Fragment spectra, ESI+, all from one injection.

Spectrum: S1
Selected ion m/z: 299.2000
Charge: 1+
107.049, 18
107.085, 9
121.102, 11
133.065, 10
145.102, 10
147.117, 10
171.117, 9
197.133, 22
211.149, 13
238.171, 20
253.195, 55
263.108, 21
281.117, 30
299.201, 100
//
Ion formula probably C20H27O2+. Estimated probability 0.50. RT = 197 s.
Peak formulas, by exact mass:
- 107.049 C7H7O+
- 107.085 C8H11+
- 121.102 C9H13+
- 133.065 C9H9O+
- 145.102 C11H13+
- 147.117 C11H15+
- 171.117 C13H15+
- 197.133 C15H17+
- 211.149 C16H19+
- 238.171 C18H22+•
- 253.195 C19H25+
- 299.201 precursor

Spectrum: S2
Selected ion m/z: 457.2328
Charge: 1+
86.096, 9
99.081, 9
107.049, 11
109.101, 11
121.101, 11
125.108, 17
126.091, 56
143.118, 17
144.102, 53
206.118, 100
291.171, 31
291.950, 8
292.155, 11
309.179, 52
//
Ion formula probably C25H33N2O6+. Estimated probability 0.50. RT = 202 s.
Structure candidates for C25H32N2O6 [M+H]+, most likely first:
- 0.12 O=C(O)CCCN(CCCNC(=O)CCc1ccc(O)cc1)C(=O)CCc1ccc(O)cc1 (in silico)
- 0.88 something else
Peak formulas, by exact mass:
- 86.096 C5H12N+
- 99.081 C6H11O+
- 107.049 C7H7O+
- 109.101 C8H13+
- 121.101 C9H13+
- 125.108 C7H13N2+
- 126.091 C7H12NO+
- 143.118 C7H15N2O+
- 144.102 C7H14NO2+
- 206.118 C12H16NO2+
- 291.171 C16H23N2O3+
- 292.155 C16H22NO4+

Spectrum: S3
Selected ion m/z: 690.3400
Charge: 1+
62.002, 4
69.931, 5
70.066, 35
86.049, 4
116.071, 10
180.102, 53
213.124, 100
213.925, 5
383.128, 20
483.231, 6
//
Ion C30H52N5O11S+, likely [M+H]+ of C30H51N5O11S; structure open. This scan alone may not settle the call. Estimated probability 0.80. RT = 203 s.
Structure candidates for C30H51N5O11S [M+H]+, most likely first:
- 0.15 CSCCC(NCC(=O)C(O)C(O)C(O)CO)C(=O)NC(C)C(=O)NC(CC(C)C)C(=O)N1CCCC1C(=O)N1CCCC1C(=O)O (in silico)
- 0.85 something else
Peak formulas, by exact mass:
- 70.066 C4H8N+
- 116.071 C5H10NO2+
- 180.102 C10H14NO2+
- 213.124 C10H17N2O3+

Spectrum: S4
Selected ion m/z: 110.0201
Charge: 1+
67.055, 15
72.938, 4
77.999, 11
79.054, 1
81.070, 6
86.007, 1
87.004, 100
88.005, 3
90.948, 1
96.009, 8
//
Probably not a sample metabolite as such: magnesium adduct ion, MgC2H4N3O+. This scan alone may not settle the call. Estimated probability 0.90. RT = 207 s

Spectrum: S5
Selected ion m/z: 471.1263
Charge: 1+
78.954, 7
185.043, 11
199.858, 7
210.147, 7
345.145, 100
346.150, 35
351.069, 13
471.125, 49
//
Composition C22H24NaO10+; not identified further. RT = 200 s

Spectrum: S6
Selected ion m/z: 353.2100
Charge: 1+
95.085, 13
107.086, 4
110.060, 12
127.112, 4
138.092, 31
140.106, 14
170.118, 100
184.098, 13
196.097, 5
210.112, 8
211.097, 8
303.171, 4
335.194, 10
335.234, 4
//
Ion formula probably C21H30NaO3+. This ion alone may not settle the call. Much of the strong signal is not assigned to this ion. RT = 200 s

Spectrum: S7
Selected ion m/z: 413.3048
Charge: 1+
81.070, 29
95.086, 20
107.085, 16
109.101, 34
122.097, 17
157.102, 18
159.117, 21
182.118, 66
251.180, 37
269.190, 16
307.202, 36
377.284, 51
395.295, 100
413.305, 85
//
Ion C27H41O3+, likely [M+H-2H2O]+ of C27H44O5; structure open. Class: Steroids and steroid derivatives. Estimated probability 0.75. RT = 203 s.
Peak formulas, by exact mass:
- 81.070 C6H9+
- 95.086 C7H11+
- 107.085 C8H11+
- 109.101 C8H13+
- 157.102 C12H13+
- 159.117 C12H15+
- 251.180 C19H23+
- 269.190 C19H25O+
- 377.284 C27H37O+
- 395.295 C27H39O2+
- 413.305 precursor

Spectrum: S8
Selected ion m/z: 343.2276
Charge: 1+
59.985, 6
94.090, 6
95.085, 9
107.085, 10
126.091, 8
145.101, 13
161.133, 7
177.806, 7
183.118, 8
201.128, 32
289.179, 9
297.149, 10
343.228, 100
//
Ion formula probably C22H31O3+. This scan alone may not settle the call. Estimated probability 0.64. RT = 209 s.
Peak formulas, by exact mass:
- 95.085 C7H11+
- 107.085 C8H11+
- 145.101 C11H13+
- 161.133 C12H17+
- 201.128 C14H17O+
- 343.228 precursor

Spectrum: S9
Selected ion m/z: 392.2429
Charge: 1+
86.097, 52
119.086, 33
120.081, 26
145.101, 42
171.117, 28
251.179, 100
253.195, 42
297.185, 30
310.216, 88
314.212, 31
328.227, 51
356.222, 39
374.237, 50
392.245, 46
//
Ion C22H34NO5+, likely [M+H]+ of C22H33NO5; structure open. Estimated probability 0.89. RT = 207 s.
Peak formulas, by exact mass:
- 86.097 C5H12N+
- 119.086 C9H11+
- 120.081 C8H10N+
- 145.101 C11H13+
- 171.117 C13H15+
- 251.179 C19H23+
- 253.195 C19H25+
- 297.185 C20H25O2+
- 310.216 C21H28NO+
- 314.212 C20H28NO2+
- 328.227 C21H30NO2+
- 356.222 C22H30NO3+
- 392.245 precursor

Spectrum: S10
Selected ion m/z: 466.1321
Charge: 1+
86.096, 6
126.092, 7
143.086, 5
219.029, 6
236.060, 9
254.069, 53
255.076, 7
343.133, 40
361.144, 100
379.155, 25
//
Tentative formulas, best first: C25H24NO6S+ 0.76. If right, neutral C25H23NO6S, [M+H]+. Assuming C25H24NO6S+: fragments: 379.155 C23H23O5+, 361.144 C23H21O4+, 343.133 C23H19O3+, 236.060 C8H14NO5S+, 219.029 C11H7O5+, 143.086 C11H11+, 126.092 C7H12NO+, 86.096 C5H12N+. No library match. RT = 198 s

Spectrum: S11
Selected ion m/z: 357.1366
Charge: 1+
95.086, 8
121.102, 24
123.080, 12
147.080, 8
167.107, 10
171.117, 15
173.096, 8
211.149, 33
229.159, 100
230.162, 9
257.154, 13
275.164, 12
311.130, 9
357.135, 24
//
Ion C17H25O6S+, likely [M+H]+ of C17H24O6S; structure open. Estimated probability 0.72. RT = 202 s.
Peak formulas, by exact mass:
- 95.086 C7H11+
- 121.102 C9H13+
- 123.080 C8H11O+
- 147.080 C10H11O+
- 167.107 C10H15O2+
- 171.117 C13H15+
- 173.096 C12H13O+
- 211.149 C16H19+
- 229.159 C16H21O+
- 257.154 C17H21O2+
- 275.164 C17H23O3+
- 357.135 precursor

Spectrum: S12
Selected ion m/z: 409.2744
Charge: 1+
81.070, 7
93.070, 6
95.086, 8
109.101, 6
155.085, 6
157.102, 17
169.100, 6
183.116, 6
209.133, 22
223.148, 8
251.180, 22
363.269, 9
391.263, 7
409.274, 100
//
Ion formula probably C27H37O3+. Estimated probability 0.64. RT = 208 s.
Peak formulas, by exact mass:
- 81.070 C6H9+
- 93.070 C7H9+
- 95.086 C7H11+
- 109.101 C8H13+
- 155.085 C12H11+
- 157.102 C12H13+
- 169.100 C13H13+
- 183.116 C14H15+
- 209.133 C16H17+
- 223.148 C17H19+
- 251.180 C19H23+
- 363.269 C26H35O+
- 391.263 C27H35O2+
- 409.274 precursor

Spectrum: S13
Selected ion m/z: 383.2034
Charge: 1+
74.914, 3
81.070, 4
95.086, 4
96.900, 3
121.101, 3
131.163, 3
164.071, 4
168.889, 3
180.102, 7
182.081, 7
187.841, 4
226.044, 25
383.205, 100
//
Ion formula probably C18H32NaO7+. This scan alone may not settle the call. Estimated probability 0.70. RT = 206 s.
Peak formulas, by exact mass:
- 81.070 C6H9+
- 95.086 C7H11+
- 121.101 C9H13+
- 383.205 precursor

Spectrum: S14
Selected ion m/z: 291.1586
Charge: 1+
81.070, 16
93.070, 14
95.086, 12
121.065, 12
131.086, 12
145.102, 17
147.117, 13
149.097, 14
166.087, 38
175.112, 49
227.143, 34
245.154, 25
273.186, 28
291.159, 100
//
Ion formula probably C17H23O4+. Estimated probability 0.72. RT = 209 s.
Peak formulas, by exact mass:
- 81.070 C6H9+
- 93.070 C7H9+
- 95.086 C7H11+
- 121.065 C8H9O+
- 131.086 C10H11+
- 145.102 C11H13+
- 147.117 C11H15+
- 149.097 C10H13O+
- 175.112 C12H15O+
- 227.143 C16H19O+
- 245.154 C16H21O2+
- 291.159 precursor

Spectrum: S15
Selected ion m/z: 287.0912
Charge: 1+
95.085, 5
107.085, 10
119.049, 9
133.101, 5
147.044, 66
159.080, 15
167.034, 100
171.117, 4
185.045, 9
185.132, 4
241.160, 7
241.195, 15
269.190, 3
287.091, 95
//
[M+H]+ of C16H14O5; best candidate, uncertain: Sakuranetin, COc1cc(O)c2c(c1)OC(c1ccc(O)cc1)CC2=O. Class: Flavonoids. Estimated probability 0.70. RT = 202 s.
Structure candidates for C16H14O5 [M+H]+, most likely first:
- 0.70 Sakuranetin, COc1cc(O)c2c(c1)OC(c1ccc(O)cc1)CC2=O
- 0.30 something else
Peak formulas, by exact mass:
- 107.085 C8H11+
- 119.049 C8H7O+
- 147.044 C9H7O2+
- 159.080 C11H11O+
- 167.034 C8H7O4+
- 185.045 C8H9O5+
- 287.091 precursor

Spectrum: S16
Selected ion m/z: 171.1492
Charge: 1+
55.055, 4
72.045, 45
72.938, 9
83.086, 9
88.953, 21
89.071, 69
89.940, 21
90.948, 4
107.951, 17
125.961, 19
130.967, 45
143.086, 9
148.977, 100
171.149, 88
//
Ion formula probably C9H19N2O+. RT = 207 s

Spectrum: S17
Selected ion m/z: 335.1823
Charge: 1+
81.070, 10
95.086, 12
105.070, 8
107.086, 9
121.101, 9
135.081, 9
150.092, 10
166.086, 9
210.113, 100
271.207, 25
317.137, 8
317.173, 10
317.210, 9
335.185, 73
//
Ion formula probably C17H28NaO5+. This scan alone may not settle the call. RT = 200 s

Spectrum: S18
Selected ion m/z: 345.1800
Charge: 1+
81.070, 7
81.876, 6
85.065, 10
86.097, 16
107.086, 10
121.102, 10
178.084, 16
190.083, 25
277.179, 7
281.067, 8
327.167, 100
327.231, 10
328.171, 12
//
Fragments with one fitting formula: 121.102 C9H13+, 107.086 C8H11+, 86.097 C5H12N+, 85.065 C5H9O+, 81.070 C6H9+. Commonly read as 86.097 (leucine or isoleucine immonium), though other structures fit. Formula: undetermined. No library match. RT = 200 s

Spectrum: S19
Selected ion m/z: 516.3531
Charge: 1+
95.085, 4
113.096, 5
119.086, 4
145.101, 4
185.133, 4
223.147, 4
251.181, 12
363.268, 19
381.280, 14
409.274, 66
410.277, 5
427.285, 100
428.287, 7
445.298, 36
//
Ion C27H50NO8+, likely [M+NH4]+ of C27H46O8; structure open. RT = 209 s

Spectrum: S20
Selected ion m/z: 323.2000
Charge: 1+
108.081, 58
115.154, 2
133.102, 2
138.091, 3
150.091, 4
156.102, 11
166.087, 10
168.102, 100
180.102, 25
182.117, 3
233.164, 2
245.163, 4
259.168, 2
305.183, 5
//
Fragments with one fitting formula: 108.081 C7H10N+. Formula: undetermined. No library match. RT = 202 s

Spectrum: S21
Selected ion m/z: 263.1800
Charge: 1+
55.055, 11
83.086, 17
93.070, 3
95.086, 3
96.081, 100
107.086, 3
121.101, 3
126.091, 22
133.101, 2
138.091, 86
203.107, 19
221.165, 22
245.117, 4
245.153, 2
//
Fragments with one fitting formula: 83.086 C6H11+, 55.055 C4H7+. Formula: undetermined. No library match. RT = 209 s

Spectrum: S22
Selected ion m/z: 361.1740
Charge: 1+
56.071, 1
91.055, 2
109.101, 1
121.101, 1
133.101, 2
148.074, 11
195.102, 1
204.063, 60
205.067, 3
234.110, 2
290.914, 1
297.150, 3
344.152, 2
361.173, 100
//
Ion formula probably C17H26N2NaO5+. This scan alone may not settle the call. Estimated probability 0.84. RT = 207 s.
Peak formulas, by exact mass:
- 148.074 C7H11NNaO+
- 204.063 C9H11NNaO3+
- 361.173 precursor

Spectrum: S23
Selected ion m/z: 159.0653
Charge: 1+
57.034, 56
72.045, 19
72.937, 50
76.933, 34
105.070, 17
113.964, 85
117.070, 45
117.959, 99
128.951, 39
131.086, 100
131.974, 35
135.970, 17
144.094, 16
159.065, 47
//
Ion formula probably C7H11O4+. This scan alone may not settle the call. RT = 210 s

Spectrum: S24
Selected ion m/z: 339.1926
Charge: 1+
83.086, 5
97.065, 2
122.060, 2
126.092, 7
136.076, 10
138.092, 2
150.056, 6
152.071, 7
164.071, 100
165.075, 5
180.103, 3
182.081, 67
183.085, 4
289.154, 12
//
Composition C20H28NaO3+; not identified further. This ion alone may not settle the call. Much of the strong signal is not assigned to this ion. RT = 199 s

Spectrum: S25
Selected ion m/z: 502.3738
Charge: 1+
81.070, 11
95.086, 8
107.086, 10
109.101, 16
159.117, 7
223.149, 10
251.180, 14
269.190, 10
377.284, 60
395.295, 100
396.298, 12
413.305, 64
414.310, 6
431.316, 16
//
Ion C27H52NO7+, likely [M+NH4]+ of C27H48O7; structure open. Much of the strong signal is not assigned to this ion. RT = 204 s

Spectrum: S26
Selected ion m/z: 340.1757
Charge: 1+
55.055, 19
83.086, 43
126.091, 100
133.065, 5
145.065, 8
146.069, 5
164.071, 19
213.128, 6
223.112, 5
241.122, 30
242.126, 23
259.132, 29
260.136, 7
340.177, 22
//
Ion formula probably C17H26NO6+. This scan alone may not settle the call. Estimated probability 0.82. RT = 208 s.
Peak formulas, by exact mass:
- 55.055 C4H7+
- 83.086 C6H11+
- 126.091 C7H12NO+
- 133.065 C9H9O+
- 145.065 C10H9O+
- 164.071 C9H10NO2+
- 213.128 C15H17O+
- 223.112 C16H15O+
- 241.122 C16H17O2+
- 259.132 C16H19O3+
- 340.177 precursor

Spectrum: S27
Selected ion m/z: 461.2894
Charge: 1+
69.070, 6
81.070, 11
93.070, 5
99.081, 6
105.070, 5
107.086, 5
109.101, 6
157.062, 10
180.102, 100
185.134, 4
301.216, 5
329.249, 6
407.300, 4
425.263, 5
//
Ion formula probably C27H41O6+. This scan alone may not settle the call. Much of the strong signal is not assigned to this ion. RT = 208 s

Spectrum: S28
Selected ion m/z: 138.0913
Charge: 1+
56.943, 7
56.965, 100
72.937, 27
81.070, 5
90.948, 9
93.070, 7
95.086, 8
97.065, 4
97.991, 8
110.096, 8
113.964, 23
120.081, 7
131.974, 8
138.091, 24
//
Composition C8H12NO+; not identified further. Much of the strong signal is not assigned to this ion. RT = 198 s

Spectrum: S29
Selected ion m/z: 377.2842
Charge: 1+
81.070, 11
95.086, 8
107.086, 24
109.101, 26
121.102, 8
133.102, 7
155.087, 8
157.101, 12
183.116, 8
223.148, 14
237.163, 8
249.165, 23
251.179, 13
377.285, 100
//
Ion C27H37O+, likely [M+H-2H2O]+ of C27H40O3; structure open. Estimated probability 0.89. RT = 204 s.
Structure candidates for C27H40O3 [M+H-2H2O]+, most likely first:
- 0.47 Calcipotriol, C=C1C(=CC=C2CCCC3(C)C2CCC3C(C)C=CC(O)C2CC2)CC(O)CC1O
- 0.03 CC(C=CC(O)C1CC1)C1CCC2C1(C)CCCC21C2CC3=C(CC(O)CC3O)C21
- 0.50 something else
Peak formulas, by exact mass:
- 81.070 C6H9+
- 95.086 C7H11+
- 107.086 C8H11+
- 109.101 C8H13+
- 121.102 C9H13+
- 133.102 C10H13+
- 155.087 C12H11+
- 157.101 C12H13+
- 183.116 C14H15+
- 223.148 C17H19+
- 237.163 C18H21+
- 249.165 C19H21+
- 251.179 C19H23+
- 377.285 precursor

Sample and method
Organism: Rattus norvegicus
MS platform: Q Exactive
Preparation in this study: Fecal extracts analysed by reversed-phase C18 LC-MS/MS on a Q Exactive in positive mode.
Setting: normal light-dark cycle
Material: feces
Treatment: prebiotic diet
Project: ONR Primary - Rat - fecal
Repository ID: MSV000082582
